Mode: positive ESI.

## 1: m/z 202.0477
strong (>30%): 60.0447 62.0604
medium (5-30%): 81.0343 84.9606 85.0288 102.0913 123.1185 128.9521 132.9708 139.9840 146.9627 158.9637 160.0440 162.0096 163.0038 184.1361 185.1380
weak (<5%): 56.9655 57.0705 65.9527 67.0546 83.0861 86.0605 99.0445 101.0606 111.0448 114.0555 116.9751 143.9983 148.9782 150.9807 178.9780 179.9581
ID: The ion is C9H9NNaO3+. Another ion of the same compound would help confirm this. RT 80 s.

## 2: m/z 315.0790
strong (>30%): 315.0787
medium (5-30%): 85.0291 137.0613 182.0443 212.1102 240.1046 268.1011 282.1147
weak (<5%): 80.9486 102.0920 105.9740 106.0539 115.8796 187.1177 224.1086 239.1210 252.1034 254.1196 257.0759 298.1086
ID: Ion formula probably C10H16N2NaO8+. A better scan would help confirm this. RT 82 s.

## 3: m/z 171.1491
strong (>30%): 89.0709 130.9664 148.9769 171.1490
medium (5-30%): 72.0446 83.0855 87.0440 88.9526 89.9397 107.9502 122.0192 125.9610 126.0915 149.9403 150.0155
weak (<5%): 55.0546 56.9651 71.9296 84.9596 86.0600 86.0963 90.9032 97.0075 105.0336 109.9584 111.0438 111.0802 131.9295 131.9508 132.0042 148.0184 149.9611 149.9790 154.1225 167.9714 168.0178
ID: Ion formula probably C9H19N2O+. Much of the strong signal is not assigned to this ion. RT 79 s.

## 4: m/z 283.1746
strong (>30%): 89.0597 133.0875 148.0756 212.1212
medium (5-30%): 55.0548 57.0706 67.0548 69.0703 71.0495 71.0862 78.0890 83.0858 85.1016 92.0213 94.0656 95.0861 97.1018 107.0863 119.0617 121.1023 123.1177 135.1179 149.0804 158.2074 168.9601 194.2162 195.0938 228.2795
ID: The ion is C12H27O7+. A better scan would help confirm this. Much of the strong signal is not assigned to this ion. RT 85 s.

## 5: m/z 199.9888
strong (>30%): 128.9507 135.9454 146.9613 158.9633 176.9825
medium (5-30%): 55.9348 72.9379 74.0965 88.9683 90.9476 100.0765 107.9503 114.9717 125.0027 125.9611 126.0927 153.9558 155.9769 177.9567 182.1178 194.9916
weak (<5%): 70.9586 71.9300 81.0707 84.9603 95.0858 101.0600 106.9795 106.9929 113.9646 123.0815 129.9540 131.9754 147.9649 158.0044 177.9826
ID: Likely inorganic or metal-containing ion. Confidence 0.80. RT 79 s.

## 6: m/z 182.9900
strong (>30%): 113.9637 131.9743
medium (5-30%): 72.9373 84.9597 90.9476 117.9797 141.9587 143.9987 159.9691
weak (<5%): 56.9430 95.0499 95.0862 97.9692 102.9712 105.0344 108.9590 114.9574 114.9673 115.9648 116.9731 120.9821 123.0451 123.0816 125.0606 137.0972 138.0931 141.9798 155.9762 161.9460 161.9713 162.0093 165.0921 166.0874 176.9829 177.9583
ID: Likely inorganic or metal-containing ion. Confidence 0.80. RT 79 s.

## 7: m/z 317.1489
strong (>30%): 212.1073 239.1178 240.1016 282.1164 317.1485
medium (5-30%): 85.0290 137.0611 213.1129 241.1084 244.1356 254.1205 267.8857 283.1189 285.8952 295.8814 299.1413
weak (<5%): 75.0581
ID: Ion formula probably C17H21N2O4+. Confidence 0.66. RT 84 s.
Annotated peaks: 85.0290 C4H5O2+; 212.1073 C14H14NO+; 239.1178 C15H15N2O+ (C2H6O3 lost); 240.1016 C15H14NO2+ (C2H7NO2 lost); 241.1084 C15H15NO2+•; 317.1485 C17H21N2O4+ (precursor)

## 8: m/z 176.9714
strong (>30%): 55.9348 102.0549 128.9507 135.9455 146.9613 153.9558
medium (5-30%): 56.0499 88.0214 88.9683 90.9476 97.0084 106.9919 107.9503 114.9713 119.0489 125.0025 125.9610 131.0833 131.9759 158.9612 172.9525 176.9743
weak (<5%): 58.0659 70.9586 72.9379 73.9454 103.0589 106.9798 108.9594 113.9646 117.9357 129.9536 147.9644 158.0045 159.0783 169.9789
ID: Likely inorganic or metal-containing ion. Confidence 0.80. RT 79 s.

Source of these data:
Sample origin: Homo sapiens
Instrument: Q Exactive
Preparation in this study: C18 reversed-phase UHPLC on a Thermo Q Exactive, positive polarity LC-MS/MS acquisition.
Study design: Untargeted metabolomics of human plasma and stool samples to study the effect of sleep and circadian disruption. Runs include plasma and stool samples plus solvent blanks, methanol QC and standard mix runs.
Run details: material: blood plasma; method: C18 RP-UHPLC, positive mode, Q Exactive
Dataset: ONR HumanStudy
Keywords: Sleep
Repository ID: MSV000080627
